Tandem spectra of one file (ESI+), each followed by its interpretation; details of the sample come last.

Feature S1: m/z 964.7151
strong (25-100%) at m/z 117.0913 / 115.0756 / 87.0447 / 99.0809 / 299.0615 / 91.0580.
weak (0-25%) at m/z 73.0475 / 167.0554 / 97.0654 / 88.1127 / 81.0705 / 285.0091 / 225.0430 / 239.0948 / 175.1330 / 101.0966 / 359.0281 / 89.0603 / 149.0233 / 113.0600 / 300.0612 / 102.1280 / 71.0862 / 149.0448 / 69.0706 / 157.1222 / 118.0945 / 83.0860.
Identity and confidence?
Fragments with one fitting formula: 117.0913 C6H13O2+, 115.0756 C6H11O2+, 113.0600 C6H9O2+, 102.1280 C6H16N+, 101.0966 C6H13O+, 99.0809 C6H11O+, 97.0654 C6H9O+, 89.0603 C4H9O2+, 88.1127 C5H14N+, 87.0447 C4H7O2+, 83.0860 C6H11+, 81.0705 C6H9+, 71.0862 C5H11+, 69.0706 C5H9+. Formula: undetermined. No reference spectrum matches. Observed at 4094 s.

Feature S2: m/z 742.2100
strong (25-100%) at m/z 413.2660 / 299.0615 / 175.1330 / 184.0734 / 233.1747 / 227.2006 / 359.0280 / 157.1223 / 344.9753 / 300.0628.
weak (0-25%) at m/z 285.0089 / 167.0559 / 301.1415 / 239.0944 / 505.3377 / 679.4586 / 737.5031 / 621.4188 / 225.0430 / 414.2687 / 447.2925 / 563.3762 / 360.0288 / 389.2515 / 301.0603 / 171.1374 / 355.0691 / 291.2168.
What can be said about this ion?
Likely siloxane background ion. Estimated probability 0.95. Observed at 4094 s.

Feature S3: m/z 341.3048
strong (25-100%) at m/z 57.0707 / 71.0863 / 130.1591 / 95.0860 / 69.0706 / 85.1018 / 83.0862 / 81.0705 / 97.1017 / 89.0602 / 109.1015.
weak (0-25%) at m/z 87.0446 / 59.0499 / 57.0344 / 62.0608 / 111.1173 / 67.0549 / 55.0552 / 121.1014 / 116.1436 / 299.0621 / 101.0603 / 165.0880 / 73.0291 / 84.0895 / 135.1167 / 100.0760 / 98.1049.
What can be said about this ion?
Fragments with one fitting formula: 130.1591 C8H20N+, 121.1014 C9H13+, 116.1436 C7H18N+, 111.1173 C8H15+, 109.1015 C8H13+, 101.0603 C5H9O2+, 100.0760 C5H10NO+, 97.1017 C7H13+, 95.0860 C7H11+, 89.0602 C4H9O2+, 87.0446 C4H7O2+, 85.1018 C6H13+, 83.0862 C6H11+, 81.0705 C6H9+, 73.0291 C3H5O2+, 71.0863 C5H11+, 69.0706 C5H9+, 67.0549 C5H7+, 62.0608 C2H8NO+, 59.0499 C3H7O+, 57.0707 C4H9+, 57.0344 C3H5O+. Possible markers: 89.0602 (polyethylene glycol unit). Formula: undetermined. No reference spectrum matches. Observed at 4097 s.

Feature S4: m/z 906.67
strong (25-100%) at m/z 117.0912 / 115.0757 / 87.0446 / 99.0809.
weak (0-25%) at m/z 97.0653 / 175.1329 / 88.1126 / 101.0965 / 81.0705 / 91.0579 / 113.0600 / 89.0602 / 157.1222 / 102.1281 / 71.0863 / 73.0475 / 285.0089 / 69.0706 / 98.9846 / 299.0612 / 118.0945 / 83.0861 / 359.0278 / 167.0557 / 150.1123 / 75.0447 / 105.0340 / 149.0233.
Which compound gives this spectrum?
Fragments with one fitting formula: 117.0912 C6H13O2+, 115.0757 C6H11O2+, 113.0600 C6H9O2+, 102.1281 C6H16N+, 101.0965 C6H13O+, 99.0809 C6H11O+, 97.0653 C6H9O+, 89.0602 C4H9O2+, 88.1126 C5H14N+, 87.0446 C4H7O2+, 83.0861 C6H11+, 81.0705 C6H9+, 75.0447 C3H7O2+, 71.0863 C5H11+, 69.0706 C5H9+. Formula: undetermined. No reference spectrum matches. Observed at 4101 s.

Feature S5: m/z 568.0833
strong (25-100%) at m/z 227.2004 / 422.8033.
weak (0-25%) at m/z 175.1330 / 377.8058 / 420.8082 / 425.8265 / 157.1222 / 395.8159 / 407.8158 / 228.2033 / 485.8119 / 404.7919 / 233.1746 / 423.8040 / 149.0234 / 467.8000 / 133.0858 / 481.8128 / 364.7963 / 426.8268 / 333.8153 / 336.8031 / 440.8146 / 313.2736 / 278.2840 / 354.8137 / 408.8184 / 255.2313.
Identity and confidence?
Likely inorganic or metal-containing ion. Estimated probability 0.80. Observed at 4104 s.

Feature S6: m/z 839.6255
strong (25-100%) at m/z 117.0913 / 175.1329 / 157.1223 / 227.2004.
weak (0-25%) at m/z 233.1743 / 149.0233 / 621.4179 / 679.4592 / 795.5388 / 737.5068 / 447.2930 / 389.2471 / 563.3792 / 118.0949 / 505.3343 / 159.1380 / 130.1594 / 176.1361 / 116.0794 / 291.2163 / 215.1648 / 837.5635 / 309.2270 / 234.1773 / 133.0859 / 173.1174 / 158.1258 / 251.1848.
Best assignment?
Fragments with one fitting formula: 130.1594 C8H20N+, 117.0913 C6H13O2+. Formula: undetermined. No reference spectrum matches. Observed at 4114 s.

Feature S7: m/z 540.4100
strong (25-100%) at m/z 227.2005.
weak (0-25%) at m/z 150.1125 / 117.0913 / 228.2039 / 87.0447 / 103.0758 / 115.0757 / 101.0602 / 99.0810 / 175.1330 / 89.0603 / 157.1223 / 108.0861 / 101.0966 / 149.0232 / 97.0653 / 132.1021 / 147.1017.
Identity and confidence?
Fragments with one fitting formula: 117.0913 C6H13O2+, 115.0757 C6H11O2+, 103.0758 C5H11O2+, 101.0602 C5H9O2+, 99.0810 C6H11O+, 87.0447 C4H7O2+. Formula: undetermined. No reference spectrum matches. Observed at 4118 s.

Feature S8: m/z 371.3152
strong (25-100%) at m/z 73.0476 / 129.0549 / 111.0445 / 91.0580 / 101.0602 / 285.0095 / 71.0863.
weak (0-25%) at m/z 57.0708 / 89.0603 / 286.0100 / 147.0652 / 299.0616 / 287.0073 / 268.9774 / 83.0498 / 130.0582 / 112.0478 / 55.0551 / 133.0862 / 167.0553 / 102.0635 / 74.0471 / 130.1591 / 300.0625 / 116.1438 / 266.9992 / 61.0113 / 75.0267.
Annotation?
Fragments with one fitting formula: 129.0549 C6H9O3+, 111.0445 C6H7O2+, 101.0602 C5H9O2+, 89.0603 C4H9O2+, 83.0498 C5H7O+, 71.0863 C5H11+, 57.0708 C4H9+, 55.0551 C4H7+. Possible markers: 89.0603 (polyethylene glycol unit). Formula: undetermined. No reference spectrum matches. Observed at 4119 s.

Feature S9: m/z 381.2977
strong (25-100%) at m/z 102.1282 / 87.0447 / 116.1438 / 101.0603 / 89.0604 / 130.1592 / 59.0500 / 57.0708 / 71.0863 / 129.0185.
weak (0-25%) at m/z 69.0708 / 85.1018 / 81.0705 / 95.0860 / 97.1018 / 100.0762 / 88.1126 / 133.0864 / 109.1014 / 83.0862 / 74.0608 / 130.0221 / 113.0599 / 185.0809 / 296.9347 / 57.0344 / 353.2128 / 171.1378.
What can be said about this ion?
Fragments with one fitting formula: 130.1592 C8H20N+, 116.1438 C7H18N+, 113.0599 C6H9O2+, 109.1014 C8H13+, 102.1282 C6H16N+, 101.0603 C5H9O2+, 100.0762 C5H10NO+, 97.1018 C7H13+, 95.0860 C7H11+, 89.0604 C4H9O2+, 88.1126 C5H14N+, 87.0447 C4H7O2+, 85.1018 C6H13+, 83.0862 C6H11+, 81.0705 C6H9+, 74.0608 C3H8NO+, 71.0863 C5H11+, 69.0708 C5H9+, 59.0500 C3H7O+, 57.0344 C3H5O+. Possible markers: 89.0604 (polyethylene glycol unit). Formula: undetermined. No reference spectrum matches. Observed at 4119 s.

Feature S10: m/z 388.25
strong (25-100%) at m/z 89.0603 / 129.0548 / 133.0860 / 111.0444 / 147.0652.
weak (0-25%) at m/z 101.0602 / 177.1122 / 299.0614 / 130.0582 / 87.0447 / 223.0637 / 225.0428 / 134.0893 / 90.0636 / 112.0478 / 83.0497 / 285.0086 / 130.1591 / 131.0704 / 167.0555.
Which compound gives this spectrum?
Fragments with one fitting formula: 111.0444 C6H7O2+, 101.0602 C5H9O2+, 89.0603 C4H9O2+, 87.0447 C4H7O2+. Possible markers: 89.0603 (polyethylene glycol unit). Formula: undetermined. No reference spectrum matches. Observed at 4122 s.

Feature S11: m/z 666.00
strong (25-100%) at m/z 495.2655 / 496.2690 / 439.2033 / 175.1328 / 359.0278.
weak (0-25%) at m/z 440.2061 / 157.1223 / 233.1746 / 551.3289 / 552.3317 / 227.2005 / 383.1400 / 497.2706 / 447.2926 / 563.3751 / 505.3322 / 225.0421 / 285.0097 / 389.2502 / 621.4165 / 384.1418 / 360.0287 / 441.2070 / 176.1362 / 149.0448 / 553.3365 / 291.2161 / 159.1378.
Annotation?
Likely siloxane background ion. This scan alone may not settle the call. Estimated probability 0.93. Observed at 4133 s.

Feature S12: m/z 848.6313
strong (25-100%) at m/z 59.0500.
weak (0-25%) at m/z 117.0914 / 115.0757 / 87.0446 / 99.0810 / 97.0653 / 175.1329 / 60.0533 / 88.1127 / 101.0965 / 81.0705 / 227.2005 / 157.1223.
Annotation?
Fragments with one fitting formula: 117.0914 C6H13O2+, 115.0757 C6H11O2+, 99.0810 C6H11O+, 87.0446 C4H7O2+, 59.0500 C3H7O+. Formula: undetermined. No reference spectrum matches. Observed at 4140 s.

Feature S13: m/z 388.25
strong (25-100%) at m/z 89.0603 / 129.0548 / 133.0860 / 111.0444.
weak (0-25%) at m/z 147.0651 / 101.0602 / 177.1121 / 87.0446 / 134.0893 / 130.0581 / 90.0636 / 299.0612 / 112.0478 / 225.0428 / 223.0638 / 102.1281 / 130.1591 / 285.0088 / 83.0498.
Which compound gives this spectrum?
Fragments with one fitting formula: 111.0444 C6H7O2+, 101.0602 C5H9O2+, 89.0603 C4H9O2+, 87.0446 C4H7O2+. Possible markers: 89.0603 (polyethylene glycol unit). Formula: undetermined. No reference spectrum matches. Observed at 4154 s.

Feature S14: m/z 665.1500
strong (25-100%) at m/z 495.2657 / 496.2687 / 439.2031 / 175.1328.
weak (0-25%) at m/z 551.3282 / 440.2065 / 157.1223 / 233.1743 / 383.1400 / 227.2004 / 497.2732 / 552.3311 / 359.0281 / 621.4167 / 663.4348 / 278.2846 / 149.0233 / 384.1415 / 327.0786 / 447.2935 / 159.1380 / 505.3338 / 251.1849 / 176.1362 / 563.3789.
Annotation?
Likely siloxane background ion. This scan alone may not settle the call. Estimated probability 0.93. Observed at 4154 s.

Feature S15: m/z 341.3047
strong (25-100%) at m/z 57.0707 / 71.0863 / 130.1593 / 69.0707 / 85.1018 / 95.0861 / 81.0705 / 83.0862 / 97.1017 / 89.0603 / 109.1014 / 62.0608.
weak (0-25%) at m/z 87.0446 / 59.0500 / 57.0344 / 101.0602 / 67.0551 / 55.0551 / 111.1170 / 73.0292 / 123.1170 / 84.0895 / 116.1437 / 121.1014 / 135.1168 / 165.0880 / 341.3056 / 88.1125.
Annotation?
Fragments with one fitting formula: 130.1593 C8H20N+, 123.1170 C9H15+, 121.1014 C9H13+, 116.1437 C7H18N+, 111.1170 C8H15+, 109.1014 C8H13+, 101.0602 C5H9O2+, 97.1017 C7H13+, 95.0861 C7H11+, 89.0603 C4H9O2+, 88.1125 C5H14N+, 87.0446 C4H7O2+, 85.1018 C6H13+, 83.0862 C6H11+, 81.0705 C6H9+, 73.0292 C3H5O2+, 71.0863 C5H11+, 69.0707 C5H9+, 67.0551 C5H7+, 62.0608 C2H8NO+, 59.0500 C3H7O+, 57.0707 C4H9+, 55.0551 C4H7+. Possible markers: 89.0603 (polyethylene glycol unit). Formula: undetermined. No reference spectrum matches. Observed at 4170 s.

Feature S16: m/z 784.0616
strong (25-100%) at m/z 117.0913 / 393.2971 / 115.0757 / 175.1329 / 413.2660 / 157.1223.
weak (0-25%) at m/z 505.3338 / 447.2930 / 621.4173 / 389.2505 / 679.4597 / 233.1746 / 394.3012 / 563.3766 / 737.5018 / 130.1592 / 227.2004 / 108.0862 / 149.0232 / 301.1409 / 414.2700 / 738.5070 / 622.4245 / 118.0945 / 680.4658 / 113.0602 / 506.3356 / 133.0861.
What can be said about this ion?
Fragments with one fitting formula: 130.1592 C8H20N+, 117.0913 C6H13O2+, 115.0757 C6H11O2+, 113.0602 C6H9O2+. Formula: undetermined. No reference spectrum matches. Observed at 4171 s.

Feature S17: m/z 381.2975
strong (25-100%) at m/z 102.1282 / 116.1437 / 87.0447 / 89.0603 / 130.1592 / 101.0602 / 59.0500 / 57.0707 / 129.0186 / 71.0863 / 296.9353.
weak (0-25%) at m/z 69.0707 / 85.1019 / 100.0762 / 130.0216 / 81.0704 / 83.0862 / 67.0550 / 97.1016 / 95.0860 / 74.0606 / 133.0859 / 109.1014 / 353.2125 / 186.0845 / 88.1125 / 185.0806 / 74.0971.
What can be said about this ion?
Fragments with one fitting formula: 130.1592 C8H20N+, 116.1437 C7H18N+, 109.1014 C8H13+, 102.1282 C6H16N+, 101.0602 C5H9O2+, 100.0762 C5H10NO+, 97.1016 C7H13+, 95.0860 C7H11+, 89.0603 C4H9O2+, 88.1125 C5H14N+, 87.0447 C4H7O2+, 85.1019 C6H13+, 83.0862 C6H11+, 81.0704 C6H9+, 74.0971 C4H12N+, 74.0606 C3H8NO+, 71.0863 C5H11+, 69.0707 C5H9+, 67.0550 C5H7+, 59.0500 C3H7O+, 57.0707 C4H9+. Possible markers: 89.0603 (polyethylene glycol unit). Formula: undetermined. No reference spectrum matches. Observed at 4172 s.

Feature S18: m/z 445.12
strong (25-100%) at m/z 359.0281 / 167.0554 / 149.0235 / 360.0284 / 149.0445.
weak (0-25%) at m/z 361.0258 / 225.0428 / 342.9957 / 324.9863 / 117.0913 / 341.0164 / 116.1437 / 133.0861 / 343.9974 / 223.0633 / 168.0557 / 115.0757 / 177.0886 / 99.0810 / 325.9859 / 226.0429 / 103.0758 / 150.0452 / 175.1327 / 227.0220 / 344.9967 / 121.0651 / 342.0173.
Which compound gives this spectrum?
Likely siloxane background ion. Estimated probability 0.95. Observed at 4176 s.

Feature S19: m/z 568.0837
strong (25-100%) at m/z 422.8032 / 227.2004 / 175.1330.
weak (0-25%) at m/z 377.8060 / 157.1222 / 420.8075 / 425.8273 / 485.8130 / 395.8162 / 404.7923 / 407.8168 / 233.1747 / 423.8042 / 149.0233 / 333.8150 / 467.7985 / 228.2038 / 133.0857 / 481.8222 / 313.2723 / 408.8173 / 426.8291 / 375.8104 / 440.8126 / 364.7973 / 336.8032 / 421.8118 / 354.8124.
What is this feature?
Likely inorganic or metal-containing ion. Estimated probability 0.80. Observed at 4178 s.

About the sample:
Sample origin: Theonella swinhoei
Instrument: Q Exactive
Preparation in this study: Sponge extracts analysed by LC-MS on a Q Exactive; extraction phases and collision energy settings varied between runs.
Dataset: Theonella swinhoei (white chemotype)
